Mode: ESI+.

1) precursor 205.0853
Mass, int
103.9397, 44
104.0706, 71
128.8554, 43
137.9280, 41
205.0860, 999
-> Tentative composition C12H13O3+. RT = 593 s

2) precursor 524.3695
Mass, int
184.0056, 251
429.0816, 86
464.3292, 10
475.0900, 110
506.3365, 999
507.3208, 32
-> Tentative composition C26H55NO7P+. This scan alone may not settle the call. RT = 591 s

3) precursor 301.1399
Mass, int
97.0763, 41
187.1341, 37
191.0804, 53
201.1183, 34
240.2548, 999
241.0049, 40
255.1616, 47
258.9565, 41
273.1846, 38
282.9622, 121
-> The ion is C16H22NaO4+. Another ion of the same compound would help confirm this. RT = 553 s

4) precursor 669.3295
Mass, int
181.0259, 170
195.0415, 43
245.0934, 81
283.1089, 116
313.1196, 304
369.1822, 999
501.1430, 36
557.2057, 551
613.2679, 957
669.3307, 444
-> Precursor loses C4H8 to 613.2679. Candidate ion formulas, none certain: C41H46N2NaO5+ 0.12. RT = 540 s

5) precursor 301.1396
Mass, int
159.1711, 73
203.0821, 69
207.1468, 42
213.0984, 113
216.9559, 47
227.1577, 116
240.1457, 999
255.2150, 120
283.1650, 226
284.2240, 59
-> The ion is C16H22NaO4+. Another ion of the same compound would help confirm this. RT = 566 s

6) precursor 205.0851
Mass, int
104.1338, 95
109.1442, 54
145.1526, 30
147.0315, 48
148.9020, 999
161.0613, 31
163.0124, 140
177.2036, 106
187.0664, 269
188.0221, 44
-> Tentative composition C12H13O3+. This scan alone may not settle the call. Some main peaks are unassigned, so the spectrum may be mixed. RT = 557 s

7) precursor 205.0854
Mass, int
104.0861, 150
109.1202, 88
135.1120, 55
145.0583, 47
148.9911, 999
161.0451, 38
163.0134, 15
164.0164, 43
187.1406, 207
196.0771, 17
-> Tentative composition C12H13O3+. This scan alone may not settle the call. Some main peaks are unassigned, so the spectrum may be mixed. RT = 581 s

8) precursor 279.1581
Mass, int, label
95.0851, 35, 
95.8992, 13, 
121.1013, 12, 
123.1175, 14, 
129.0254, 13, 
149.0231, 999, C8H5O3+
184.1279, 11, 
195.9927, 11, 
243.9582, 12, 
279.1567, 15, precursor
-> [M+H]+ of C16H22O4; a weak lead is Dibutyl phthalate, CCCCOC(=O)c1ccccc1C(=O)OCCCC or something close to it. Class: Benzene and substituted derivatives. RT = 541 s.
Possible structures for C16H22O4 [M+H]+ (probability): Dibutyl phthalate, CCCCOC(=O)c1ccccc1C(=O)OCCCC 52%; Diisobutyl phthalate, CC(C)COC(=O)c1ccccc1C(=O)OCC(C)C 7%; MEHP, CCCCC(CC)COC(=O)c1ccccc1C(=O)O 5%; not listed 36%

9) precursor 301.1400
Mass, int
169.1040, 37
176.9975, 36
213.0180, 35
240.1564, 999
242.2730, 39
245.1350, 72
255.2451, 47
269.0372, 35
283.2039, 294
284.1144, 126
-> The ion is C16H22NaO4+. Another ion of the same compound would help confirm this. RT = 579 s

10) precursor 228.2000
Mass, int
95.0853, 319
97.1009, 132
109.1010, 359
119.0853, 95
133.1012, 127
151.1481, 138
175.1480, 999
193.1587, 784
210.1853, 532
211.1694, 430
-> Not annotated. RT = 586 s

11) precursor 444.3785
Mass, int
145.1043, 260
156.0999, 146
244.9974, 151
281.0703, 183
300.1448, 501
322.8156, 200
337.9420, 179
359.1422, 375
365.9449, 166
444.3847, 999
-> Reads as siloxane background ion. This scan alone may not settle the call. RT = 584 s

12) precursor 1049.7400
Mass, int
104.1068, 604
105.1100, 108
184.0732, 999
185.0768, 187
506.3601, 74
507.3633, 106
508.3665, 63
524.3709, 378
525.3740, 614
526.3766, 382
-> The ion is C52H109N2O14P2+. The selected precursor is its M+2 isotope peak. RT = 548 s

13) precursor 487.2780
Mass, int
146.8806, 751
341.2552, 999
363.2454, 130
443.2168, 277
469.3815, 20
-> Tentative composition C23H45NaO7P+. This scan alone may not settle the call. RT = 545 s

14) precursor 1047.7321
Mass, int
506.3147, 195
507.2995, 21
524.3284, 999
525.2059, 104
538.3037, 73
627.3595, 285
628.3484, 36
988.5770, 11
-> Tentative composition C52H109N2O14P2+. This scan alone may not settle the call. Some main peaks are unassigned, so the spectrum may be mixed. RT = 546 s

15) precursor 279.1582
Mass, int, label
95.0854, 25, 
95.9375, 11, 
109.1008, 26, 
123.1164, 14, 
135.1176, 14, 
137.1324, 20, 
149.0231, 999, C8H5O3+
166.0773, 13, 
175.8909, 12, 
260.9814, 11, 
-> [M+H]+ of C16H22O4; a weak lead is Dibutyl phthalate, CCCCOC(=O)c1ccccc1C(=O)OCCCC or something close to it. Class: Benzene and substituted derivatives. RT = 558 s.
Possible structures for C16H22O4 [M+H]+ (probability): Dibutyl phthalate, CCCCOC(=O)c1ccccc1C(=O)OCCCC 52%; Diisobutyl phthalate, CC(C)COC(=O)c1ccccc1C(=O)OCC(C)C 7%; MEHP, CCCCC(CC)COC(=O)c1ccccc1C(=O)O 5%; not listed 36%

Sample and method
Species: Homo sapiens
Acquired on: LTQ Velos ETD
Method: LC-MS/MS lipidomics positive mode
Material: blood plasma
Clinical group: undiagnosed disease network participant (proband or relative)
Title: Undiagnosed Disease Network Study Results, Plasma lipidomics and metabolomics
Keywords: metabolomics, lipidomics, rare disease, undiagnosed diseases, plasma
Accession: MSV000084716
